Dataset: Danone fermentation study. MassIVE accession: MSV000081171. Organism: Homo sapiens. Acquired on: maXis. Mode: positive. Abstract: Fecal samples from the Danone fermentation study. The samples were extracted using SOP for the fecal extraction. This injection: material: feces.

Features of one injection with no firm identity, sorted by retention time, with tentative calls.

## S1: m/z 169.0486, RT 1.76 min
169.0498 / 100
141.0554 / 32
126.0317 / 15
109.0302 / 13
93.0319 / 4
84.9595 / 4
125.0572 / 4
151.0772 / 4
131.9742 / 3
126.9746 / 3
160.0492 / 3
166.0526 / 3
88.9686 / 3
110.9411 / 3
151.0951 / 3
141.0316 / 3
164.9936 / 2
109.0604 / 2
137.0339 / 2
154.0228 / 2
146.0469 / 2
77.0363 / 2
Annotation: The ion is C8H9O4+. A better scan would help confirm this.

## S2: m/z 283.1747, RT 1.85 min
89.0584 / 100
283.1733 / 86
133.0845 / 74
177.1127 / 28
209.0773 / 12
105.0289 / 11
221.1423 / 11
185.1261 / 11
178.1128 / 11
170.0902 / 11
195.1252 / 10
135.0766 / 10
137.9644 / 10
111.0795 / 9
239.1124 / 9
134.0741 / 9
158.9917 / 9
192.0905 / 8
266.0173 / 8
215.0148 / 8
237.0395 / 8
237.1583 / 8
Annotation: Peaks explained: 239.1124 C9H19O7+, 177.1127 C8H17O4+, 111.0795 C7H11O+. The ion is C12H27O7+.

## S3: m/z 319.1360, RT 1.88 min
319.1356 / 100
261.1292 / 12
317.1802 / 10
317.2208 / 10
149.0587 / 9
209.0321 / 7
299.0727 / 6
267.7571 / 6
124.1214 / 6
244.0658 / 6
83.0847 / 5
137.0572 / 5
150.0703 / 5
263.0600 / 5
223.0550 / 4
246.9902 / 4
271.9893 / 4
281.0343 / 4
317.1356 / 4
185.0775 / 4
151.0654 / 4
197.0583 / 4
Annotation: Best ion formula, uncertain: C12H24NaO8+.

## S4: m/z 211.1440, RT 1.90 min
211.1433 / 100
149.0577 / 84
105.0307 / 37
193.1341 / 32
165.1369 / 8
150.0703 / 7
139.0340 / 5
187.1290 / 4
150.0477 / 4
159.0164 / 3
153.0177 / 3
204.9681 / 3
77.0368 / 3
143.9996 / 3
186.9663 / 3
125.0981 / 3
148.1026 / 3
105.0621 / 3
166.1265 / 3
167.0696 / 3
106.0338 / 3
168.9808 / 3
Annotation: Neutral losses: H2O to 193.1341. The ion is C11H19N2O2+. A better scan would help confirm this.

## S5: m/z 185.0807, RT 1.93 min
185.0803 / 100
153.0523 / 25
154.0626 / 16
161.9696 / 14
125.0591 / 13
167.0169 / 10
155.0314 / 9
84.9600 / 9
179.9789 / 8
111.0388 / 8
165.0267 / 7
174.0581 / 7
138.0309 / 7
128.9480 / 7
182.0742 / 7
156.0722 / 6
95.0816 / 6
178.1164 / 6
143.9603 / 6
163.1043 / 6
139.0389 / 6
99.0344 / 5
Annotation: Neutral losses: C2H6O to 139.0389, C2H4O2 to 125.0591. Main product ions: 139.0389 C7H7O3+, 125.0591 C7H9O2+. The ion is C9H13O4+.

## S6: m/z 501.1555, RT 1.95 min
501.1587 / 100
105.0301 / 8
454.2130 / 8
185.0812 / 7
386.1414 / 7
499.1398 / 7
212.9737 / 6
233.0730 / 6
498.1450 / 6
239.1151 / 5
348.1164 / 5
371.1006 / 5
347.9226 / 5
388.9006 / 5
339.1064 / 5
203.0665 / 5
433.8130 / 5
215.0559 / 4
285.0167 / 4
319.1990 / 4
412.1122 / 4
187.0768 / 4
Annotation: Best ion formula, uncertain: C20H30NaO13+. A better scan would help confirm this.

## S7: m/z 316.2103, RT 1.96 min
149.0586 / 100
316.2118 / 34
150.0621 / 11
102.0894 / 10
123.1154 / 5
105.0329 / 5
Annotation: Best ion formula, uncertain: C16H30NO5+. A better scan would help confirm this. (p = 0.79)

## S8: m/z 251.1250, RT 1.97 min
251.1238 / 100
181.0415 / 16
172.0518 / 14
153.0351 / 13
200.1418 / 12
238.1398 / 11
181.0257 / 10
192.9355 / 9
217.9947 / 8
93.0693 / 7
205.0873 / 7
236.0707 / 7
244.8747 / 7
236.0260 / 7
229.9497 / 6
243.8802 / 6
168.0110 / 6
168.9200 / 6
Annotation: Best ion formula, uncertain: C12H20NaO4+. A better scan would help confirm this.
